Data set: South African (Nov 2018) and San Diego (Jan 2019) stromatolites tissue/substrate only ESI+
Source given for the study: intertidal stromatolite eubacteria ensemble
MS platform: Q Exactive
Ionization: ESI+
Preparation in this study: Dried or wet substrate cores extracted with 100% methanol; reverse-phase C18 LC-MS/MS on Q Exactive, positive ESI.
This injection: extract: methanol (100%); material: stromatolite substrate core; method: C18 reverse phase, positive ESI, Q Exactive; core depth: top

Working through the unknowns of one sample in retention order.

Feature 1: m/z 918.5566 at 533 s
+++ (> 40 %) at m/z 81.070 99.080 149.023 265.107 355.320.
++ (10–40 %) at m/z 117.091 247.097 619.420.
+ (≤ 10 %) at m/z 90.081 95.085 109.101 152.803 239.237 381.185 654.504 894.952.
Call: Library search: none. No confident formula. Fragments with one fitting formula: 109.101 C8H13+, 95.085 C7H11+, 81.070 C6H9+.

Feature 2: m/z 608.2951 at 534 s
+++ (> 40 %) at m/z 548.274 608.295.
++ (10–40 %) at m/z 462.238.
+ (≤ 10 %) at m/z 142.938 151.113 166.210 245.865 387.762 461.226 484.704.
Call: Ion formula probably C31H43N3NaO8+. (p = 0.66)

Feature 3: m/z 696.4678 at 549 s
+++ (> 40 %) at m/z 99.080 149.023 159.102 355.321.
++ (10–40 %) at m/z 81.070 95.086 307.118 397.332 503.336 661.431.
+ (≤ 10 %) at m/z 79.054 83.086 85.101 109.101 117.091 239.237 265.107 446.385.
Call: Ion formula probably C38H66NO10+. (p = 0.57)

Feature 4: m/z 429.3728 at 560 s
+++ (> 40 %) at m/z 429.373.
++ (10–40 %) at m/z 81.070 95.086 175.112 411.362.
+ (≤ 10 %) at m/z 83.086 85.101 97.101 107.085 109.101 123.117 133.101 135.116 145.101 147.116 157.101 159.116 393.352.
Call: [M+H]+ of C29H48O2; a weak lead is CCC(CCC(C)C1CCC2C3C(=O)C=C4CC(O)CCC4(C)C3CCC12C)C(C)C or something close to it. (p = 0.50).
Structure candidates for C29H48O2 [M+H]+, most likely first: CCC(CCC(C)C1CCC2C3C(=O)C=C4CC(O)CCC4(C)C3CCC12C)C(C)C (24%); 6alpha-hydroxystigmast-4-en-3-one, CCC(CCC(C)C1CCC2C3CC(O)C4=CC(=O)CCC4(C)C3CCC12C)C(C)C (10%); CCC(CCC(C)C1CCC2C3C(C=O)=C4CC(O)CCC4(C)C3CCC12C)C(C)C (5%); other (61%)

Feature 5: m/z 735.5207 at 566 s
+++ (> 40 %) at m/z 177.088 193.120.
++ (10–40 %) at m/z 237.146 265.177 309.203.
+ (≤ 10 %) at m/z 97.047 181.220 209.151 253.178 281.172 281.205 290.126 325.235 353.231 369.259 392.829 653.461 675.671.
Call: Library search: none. Tentative formulas, best first: C37H76NaO12+ (82% of fragment height).

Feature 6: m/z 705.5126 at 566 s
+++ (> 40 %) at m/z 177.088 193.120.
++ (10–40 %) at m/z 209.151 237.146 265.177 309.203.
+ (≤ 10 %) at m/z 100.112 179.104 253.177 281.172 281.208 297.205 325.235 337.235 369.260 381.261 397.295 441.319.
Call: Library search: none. No confident formula.

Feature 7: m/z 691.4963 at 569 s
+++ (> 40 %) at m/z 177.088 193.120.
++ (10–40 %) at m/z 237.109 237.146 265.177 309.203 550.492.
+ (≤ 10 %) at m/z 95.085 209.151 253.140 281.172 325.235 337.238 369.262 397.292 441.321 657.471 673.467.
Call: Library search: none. No confident formula. Fragments with one fitting formula: 95.085 C7H11+.

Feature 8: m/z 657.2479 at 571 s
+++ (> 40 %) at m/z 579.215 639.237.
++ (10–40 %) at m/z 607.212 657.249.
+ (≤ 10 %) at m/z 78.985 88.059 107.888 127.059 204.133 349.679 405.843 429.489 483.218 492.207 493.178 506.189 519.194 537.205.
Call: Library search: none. Tentative formulas, best first: C41H37O8+ (75% of fragment height). Top candidate: [M+H]+ of C41H36O8. Assuming C41H37O8+: fragments: 639.237 C41H35O7+, 579.215 C39H31O5+. Losses from the precursor: H2O to 639.237.

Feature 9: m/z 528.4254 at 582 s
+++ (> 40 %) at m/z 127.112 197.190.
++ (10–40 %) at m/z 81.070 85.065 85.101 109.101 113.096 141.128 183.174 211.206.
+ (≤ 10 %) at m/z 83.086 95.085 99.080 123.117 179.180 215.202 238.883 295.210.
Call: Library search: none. Tentative formulas, best first: C30H58NO6+ (90% of fragment height). Fragments with one fitting formula: 141.128 C9H17O+, 123.117 C9H15+, 113.096 C7H13O+, 109.101 C8H13+, 95.085 C7H11+, 85.101 C6H13+, 85.065 C5H9O+, 81.070 C6H9+.

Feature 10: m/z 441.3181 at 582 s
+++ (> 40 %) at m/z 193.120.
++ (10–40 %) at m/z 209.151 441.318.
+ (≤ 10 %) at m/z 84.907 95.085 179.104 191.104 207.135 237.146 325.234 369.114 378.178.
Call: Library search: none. Tentative formulas, best first: C23H46NaO6+ (86% of fragment height).

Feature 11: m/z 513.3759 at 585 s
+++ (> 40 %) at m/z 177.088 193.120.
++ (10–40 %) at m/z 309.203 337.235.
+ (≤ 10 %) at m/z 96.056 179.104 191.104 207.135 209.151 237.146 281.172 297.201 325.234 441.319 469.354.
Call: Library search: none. Tentative formulas, best first: C27H54NaO7+ (94% of fragment height).

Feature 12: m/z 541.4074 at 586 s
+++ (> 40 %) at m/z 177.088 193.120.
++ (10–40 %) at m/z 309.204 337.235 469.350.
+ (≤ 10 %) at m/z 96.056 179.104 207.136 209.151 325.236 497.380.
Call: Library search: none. Tentative formulas, best first: C29H58NaO7+ (96% of fragment height).

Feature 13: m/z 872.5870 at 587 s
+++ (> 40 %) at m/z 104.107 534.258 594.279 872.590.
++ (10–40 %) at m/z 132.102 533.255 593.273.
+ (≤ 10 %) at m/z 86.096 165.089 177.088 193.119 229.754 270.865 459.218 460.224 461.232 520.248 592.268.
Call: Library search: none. No confident formula. Fragments with one fitting formula: 132.102 C6H14NO2+, 104.107 C5H14NO+, 86.096 C5H12N+.

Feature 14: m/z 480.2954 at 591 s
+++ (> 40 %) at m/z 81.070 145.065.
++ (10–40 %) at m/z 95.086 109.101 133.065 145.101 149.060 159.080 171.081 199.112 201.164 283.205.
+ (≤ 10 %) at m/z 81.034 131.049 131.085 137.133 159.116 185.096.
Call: Fragment formulas: 149.060 C9H9O2+, 145.065 C10H9O+, 95.086 C7H11+, 81.070 C6H9+. Ion formula probably C26H42NO7+. (p = 0.83)

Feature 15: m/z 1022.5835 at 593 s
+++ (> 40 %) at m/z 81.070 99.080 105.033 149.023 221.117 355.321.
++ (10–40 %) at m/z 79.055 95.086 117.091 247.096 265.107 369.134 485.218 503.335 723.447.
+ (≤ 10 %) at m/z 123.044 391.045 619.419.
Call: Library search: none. No confident formula. Fragments with one fitting formula: 117.091 C6H13O2+, 99.080 C6H11O+, 95.086 C7H11+, 81.070 C6H9+, 79.055 C6H7+.

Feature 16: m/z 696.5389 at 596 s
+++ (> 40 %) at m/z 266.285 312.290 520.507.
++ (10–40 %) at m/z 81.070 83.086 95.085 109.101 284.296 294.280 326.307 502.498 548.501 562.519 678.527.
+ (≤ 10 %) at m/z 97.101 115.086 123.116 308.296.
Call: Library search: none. Tentative formulas, best first: C38H75NNaO8+ (94% of fragment height). Losses from the precursor: H2O to 678.527, C6H8O6 to 520.507. Fragments with one fitting formula: 123.116 C9H15+, 115.086 C5H11N2O+, 109.101 C8H13+, 97.101 C7H13+, 95.085 C7H11+, 83.086 C6H11+, 81.070 C6H9+.

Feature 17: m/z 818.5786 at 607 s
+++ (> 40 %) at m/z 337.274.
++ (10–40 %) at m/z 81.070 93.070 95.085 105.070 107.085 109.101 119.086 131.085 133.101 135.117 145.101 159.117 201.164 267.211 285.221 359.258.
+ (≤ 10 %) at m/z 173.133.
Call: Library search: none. No confident formula. Fragments with one fitting formula: 159.117 C12H15+, 133.101 C10H13+, 131.085 C10H11+, 109.101 C8H13+, 107.085 C8H11+, 95.085 C7H11+, 93.070 C7H9+, 81.070 C6H9+.

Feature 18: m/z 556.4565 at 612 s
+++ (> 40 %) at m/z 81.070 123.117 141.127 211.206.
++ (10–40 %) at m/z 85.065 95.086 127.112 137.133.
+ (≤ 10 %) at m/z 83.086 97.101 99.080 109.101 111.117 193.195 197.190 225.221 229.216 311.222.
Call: C32H62NO6+; most likely C32H58O6 as [M+NH4]+. No structure assigned. (p = 0.80)

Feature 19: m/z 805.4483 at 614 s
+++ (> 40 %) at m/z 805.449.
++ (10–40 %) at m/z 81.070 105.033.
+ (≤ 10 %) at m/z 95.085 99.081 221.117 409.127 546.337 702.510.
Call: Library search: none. No confident formula. Fragments with one fitting formula: 99.081 C6H11O+, 95.085 C7H11+, 81.070 C6H9+.

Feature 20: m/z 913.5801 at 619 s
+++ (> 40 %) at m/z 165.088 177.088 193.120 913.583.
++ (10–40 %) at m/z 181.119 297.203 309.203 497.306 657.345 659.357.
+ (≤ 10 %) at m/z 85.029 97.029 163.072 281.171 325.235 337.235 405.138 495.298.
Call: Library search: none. No confident formula. Fragments with one fitting formula: 97.029 C5H5O2+, 85.029 C4H5O2+.

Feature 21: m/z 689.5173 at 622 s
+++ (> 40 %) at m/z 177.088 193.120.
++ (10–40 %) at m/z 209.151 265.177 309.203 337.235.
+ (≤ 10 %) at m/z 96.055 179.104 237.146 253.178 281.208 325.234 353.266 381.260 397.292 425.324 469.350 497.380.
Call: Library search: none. Tentative formulas, best first: C36H74NaO10+ (98% of fragment height).

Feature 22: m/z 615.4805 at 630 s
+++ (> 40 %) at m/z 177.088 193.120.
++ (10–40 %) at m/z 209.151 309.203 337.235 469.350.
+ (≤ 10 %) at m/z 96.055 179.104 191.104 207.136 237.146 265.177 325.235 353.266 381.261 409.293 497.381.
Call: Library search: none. Tentative formulas, best first: C33H68NaO8+ (96% of fragment height).

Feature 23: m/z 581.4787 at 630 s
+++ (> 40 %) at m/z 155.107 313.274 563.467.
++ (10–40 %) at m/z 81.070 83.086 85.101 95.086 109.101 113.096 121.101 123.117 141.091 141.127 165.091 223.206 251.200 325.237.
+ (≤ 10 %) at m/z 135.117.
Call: Peaks explained: 563.467 C35H63O5+, 313.274 C19H37O3+, 223.206 C15H27O+, 155.107 C9H15O2+, 141.127 C9H17O+, 81.070 C6H9+. Ion formula probably C35H65O6+. (p = 0.77)

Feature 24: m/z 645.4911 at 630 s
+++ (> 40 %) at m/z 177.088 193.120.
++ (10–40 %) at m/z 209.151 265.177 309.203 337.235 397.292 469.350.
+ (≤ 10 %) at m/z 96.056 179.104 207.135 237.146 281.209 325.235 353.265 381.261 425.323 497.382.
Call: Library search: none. No confident formula.

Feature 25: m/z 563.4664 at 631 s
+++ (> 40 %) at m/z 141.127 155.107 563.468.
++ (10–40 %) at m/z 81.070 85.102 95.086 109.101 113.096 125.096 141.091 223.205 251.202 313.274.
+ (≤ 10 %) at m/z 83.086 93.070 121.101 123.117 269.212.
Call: Ion formula probably C35H63O5+.
